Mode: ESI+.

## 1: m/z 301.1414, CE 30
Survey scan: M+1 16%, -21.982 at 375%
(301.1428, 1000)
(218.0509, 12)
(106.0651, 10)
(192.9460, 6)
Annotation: The ion is C16H22NaO4+. A better scan would help confirm this. tR 2.0 min.

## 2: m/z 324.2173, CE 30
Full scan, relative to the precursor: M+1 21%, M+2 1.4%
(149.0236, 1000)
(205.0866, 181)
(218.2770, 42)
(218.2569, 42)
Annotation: [M+NH4]+ of C18H26O4; a weak lead is 2-O-(3-methylbutyl) 1-O-pentyl benzene-1,2-dicarboxylate, CCCCCOC(=O)c1ccccc1C(=O)OCCC(C)C or something close to it. Class: Benzene and substituted derivatives. tR 2.0 min.
Annotated peaks: 149.0236 = C8H5O3+

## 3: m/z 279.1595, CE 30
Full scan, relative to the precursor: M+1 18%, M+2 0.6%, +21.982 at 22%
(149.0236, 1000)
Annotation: [M+H]+ of C16H22O4; a weak lead is Dibutyl phthalate, CCCCOC(=O)c1ccccc1C(=O)OCCCC or something close to it. Class: Benzene and substituted derivatives. tR 2.0 min.
Annotated peaks: 149.0236 = C8H5O3+
Possible structures for C16H22O4 [M+H]+ (probability): Dibutyl phthalate, CCCCOC(=O)c1ccccc1C(=O)OCCCC 47% | Diisobutyl phthalate, CC(C)COC(=O)c1ccccc1C(=O)OCC(C)C 5% | Octyl hydrogen phthalate, CCCCCCCCOC(=O)c1ccccc1C(=O)O 5% | Butyl isobutyl phthalate, CCCCOC(=O)c1ccccc1C(=O)OCC(C)C 4% | none of these 39%

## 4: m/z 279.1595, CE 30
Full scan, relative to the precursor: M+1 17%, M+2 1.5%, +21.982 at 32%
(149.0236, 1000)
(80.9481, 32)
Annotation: [M+H]+ of C16H22O4; a weak lead is Dibutyl phthalate, CCCCOC(=O)c1ccccc1C(=O)OCCCC or something close to it. tR 2.0 min.
Annotated peaks: 149.0236 = C8H5O3+
Possible structures for C16H22O4 [M+H]+ (probability): Dibutyl phthalate, CCCCOC(=O)c1ccccc1C(=O)OCCCC 42% | Diisobutyl phthalate, CC(C)COC(=O)c1ccccc1C(=O)OCC(C)C 4% | Octyl hydrogen phthalate, CCCCCCCCOC(=O)c1ccccc1C(=O)O 4% | none of these 50%

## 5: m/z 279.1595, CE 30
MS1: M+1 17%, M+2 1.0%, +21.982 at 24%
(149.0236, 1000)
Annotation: [M+H]+ of C16H22O4; a weak lead is Dibutyl phthalate, CCCCOC(=O)c1ccccc1C(=O)OCCCC or something close to it. tR 2.0 min.
Annotated peaks: 149.0236 = C8H5O3+
Possible structures for C16H22O4 [M+H]+ (probability): Dibutyl phthalate, CCCCOC(=O)c1ccccc1C(=O)OCCCC 47% | Octyl hydrogen phthalate, CCCCCCCCOC(=O)c1ccccc1C(=O)O 5% | Diisobutyl phthalate, CC(C)COC(=O)c1ccccc1C(=O)OCC(C)C 4% | none of these 44%

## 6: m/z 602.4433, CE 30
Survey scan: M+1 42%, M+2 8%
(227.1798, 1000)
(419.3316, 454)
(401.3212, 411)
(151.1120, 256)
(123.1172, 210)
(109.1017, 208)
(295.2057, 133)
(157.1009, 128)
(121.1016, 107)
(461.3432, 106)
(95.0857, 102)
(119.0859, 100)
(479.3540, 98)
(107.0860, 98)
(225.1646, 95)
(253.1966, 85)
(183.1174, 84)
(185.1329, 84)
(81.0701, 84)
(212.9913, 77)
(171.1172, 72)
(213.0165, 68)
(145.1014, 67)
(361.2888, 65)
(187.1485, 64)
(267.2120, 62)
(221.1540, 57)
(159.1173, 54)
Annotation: Fragments with one fitting formula: 171.1172 C13H15+, 159.1173 C12H15+, 151.1120 C10H15O+, 145.1014 C11H13+, 123.1172 C9H15+, 119.0859 C9H11+, 109.1017 C8H13+, 107.0860 C8H11+, 95.0857 C7H11+, 81.0701 C6H9+. tR 2.0 min.

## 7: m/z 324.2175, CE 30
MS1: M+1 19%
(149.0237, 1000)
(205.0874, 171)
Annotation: Ion C18H30NO4+, likely [M+NH4]+ of C18H26O4; structure open. tR 2.0 min.
Annotated peaks: 149.0237 = C8H5O3+
Possible structures for C18H26O4 [M+NH4]+ (probability): 1-O-butyl 2-O-hexyl benzene-1,2-dicarboxylate, CCCCCCOC(=O)c1ccccc1C(=O)OCCCC 12% | none of these 88%

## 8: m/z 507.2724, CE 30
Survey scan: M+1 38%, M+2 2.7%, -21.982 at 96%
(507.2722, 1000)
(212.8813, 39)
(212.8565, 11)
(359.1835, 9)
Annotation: The ion is C29H40NaO6+. A better scan would help confirm this. tR 2.0 min.

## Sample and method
Sample origin: Arabidopsis thaliana
Instrument: Thermo Q Exactive HF hybrid Orbitrap
Material: plant tissue
Method: lipidomics, CSH C18, positive mode
Title: Arabidopsis Nit1 knockout metabolomics
Repository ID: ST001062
